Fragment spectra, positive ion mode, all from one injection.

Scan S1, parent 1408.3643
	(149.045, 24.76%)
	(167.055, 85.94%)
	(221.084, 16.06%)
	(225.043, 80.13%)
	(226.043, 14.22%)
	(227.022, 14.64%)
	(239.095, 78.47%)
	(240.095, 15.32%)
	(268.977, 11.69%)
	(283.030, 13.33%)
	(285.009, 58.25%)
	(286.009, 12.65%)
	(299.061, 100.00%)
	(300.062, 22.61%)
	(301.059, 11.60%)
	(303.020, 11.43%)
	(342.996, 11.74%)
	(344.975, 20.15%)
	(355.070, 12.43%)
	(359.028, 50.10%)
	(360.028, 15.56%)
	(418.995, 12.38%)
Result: Reads as siloxane background ion. Observed at 4078 s.

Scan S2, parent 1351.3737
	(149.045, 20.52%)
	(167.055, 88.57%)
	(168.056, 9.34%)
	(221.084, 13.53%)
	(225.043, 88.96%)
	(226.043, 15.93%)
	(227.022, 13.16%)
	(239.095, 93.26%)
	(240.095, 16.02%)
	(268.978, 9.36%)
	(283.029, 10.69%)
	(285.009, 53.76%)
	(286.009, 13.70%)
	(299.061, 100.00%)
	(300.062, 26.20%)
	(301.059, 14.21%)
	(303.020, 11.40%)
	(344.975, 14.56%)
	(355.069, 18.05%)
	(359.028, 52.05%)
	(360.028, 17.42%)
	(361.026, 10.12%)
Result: Reads as siloxane background ion. Observed at 4079 s.

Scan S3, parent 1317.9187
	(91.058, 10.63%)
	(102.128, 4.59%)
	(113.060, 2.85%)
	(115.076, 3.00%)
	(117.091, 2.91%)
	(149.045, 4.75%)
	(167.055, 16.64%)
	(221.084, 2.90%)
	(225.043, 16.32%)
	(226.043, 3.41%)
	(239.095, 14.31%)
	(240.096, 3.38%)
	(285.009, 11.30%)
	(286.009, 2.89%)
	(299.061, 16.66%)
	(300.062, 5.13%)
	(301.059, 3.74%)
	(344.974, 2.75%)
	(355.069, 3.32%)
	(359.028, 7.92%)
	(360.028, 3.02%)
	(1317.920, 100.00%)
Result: Reads as siloxane background ion. Observed at 4079 s.

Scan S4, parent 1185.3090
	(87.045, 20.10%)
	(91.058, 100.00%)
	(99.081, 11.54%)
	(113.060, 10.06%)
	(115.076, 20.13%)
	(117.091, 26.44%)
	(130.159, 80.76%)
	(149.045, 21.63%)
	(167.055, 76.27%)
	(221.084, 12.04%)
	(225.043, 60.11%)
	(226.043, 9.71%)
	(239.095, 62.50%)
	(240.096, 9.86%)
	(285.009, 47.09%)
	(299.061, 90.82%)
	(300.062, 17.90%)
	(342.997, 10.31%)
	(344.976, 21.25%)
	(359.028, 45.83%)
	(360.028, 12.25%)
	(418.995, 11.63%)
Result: Reads as siloxane background ion. Observed at 4082 s.

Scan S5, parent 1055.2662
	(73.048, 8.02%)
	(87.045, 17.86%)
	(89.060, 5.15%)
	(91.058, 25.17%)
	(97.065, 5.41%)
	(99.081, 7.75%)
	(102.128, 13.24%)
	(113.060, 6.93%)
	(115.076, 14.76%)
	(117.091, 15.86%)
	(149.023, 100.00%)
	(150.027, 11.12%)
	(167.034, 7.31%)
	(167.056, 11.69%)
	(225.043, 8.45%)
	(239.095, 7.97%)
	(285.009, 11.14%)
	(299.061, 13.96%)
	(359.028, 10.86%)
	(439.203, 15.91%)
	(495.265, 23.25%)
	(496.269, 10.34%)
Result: Low-mass fragments fit 102.128 C6H16N+, 89.060 C4H9O2+, 87.045 C4H7O2+. Observed at 4082 s.

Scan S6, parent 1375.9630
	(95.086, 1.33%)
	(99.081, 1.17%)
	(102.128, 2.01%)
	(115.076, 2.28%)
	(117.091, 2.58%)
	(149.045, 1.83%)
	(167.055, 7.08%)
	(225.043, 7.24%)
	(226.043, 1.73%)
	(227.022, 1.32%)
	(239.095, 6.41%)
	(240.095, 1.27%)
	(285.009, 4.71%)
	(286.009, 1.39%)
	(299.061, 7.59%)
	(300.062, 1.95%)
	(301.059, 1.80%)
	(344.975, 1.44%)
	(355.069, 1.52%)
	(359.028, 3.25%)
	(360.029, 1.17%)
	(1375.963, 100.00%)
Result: Reads as siloxane background ion. Observed at 4085 s.

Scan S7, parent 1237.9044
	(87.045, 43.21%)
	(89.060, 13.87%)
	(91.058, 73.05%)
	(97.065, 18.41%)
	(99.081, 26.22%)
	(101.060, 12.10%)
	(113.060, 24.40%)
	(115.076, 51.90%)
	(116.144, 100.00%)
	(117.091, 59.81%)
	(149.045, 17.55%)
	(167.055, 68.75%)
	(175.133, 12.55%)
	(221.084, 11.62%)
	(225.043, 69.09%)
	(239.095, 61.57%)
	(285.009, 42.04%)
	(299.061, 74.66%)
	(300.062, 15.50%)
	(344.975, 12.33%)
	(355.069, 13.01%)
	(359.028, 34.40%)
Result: Low-mass fragments fit 116.144 C7H18N+, 89.060 C4H9O2+, 87.045 C4H7O2+. Observed at 4087 s.

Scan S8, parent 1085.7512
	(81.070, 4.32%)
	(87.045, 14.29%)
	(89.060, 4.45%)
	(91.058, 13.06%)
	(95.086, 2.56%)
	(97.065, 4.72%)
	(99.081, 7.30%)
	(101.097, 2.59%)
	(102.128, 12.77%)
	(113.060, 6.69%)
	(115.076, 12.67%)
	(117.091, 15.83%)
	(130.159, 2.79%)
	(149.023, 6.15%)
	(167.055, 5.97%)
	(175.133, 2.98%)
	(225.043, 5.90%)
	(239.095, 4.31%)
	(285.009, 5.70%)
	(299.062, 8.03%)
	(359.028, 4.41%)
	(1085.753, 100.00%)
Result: Low-mass fragments fit 130.159 C8H20N+, 102.128 C6H16N+, 89.060 C4H9O2+, 87.045 C4H7O2+, 81.070 C6H9+. Often a marker: 89.060 (polyethylene glycol unit); isomers are possible. Observed at 4089 s.

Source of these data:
Organism or sample type: Theonella swinhoei
MS platform: Q Exactive
Strain: yellow chemotype
Dataset: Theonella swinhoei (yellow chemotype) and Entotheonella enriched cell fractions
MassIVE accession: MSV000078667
